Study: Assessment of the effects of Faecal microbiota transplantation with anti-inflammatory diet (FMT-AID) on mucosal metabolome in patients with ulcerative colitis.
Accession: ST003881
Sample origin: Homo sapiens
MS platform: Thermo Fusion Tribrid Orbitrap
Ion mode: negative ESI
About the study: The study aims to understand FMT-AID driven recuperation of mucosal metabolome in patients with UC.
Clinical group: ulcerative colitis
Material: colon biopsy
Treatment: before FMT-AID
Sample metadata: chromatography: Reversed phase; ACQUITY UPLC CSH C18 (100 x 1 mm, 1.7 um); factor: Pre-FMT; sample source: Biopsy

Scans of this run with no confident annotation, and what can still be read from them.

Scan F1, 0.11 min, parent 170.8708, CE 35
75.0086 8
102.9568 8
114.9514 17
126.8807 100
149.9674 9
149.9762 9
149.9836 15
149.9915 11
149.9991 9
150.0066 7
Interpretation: Neutral losses: CO2 to 126.8807. No formula scored well. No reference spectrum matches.

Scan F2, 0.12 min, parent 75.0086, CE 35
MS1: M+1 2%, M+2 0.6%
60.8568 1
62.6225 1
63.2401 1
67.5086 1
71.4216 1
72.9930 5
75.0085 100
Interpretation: Ion formula C2H3O3-; adduct and structure open. A better scan would help confirm this.

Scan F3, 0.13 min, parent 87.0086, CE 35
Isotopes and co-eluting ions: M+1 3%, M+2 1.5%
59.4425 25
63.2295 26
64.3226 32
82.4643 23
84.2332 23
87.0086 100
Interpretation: Ion formula probably C3H3O3-. This ion alone may not settle the call. Some main peaks are unassigned, so the spectrum may be mixed.
